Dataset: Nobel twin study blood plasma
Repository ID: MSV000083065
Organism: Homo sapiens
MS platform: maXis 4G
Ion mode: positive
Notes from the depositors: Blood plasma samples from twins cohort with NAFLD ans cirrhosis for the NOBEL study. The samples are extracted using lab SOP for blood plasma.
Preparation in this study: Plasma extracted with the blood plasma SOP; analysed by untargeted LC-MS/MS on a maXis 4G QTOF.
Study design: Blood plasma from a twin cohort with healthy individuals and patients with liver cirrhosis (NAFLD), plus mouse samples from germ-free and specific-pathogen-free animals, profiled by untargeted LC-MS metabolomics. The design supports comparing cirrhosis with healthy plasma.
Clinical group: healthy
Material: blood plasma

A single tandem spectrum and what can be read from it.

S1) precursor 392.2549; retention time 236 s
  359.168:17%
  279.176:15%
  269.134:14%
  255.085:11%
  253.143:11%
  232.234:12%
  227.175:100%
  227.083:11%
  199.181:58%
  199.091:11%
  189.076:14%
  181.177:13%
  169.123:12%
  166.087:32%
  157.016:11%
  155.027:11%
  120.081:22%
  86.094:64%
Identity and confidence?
Ion formula probably C21H34N3O4+.
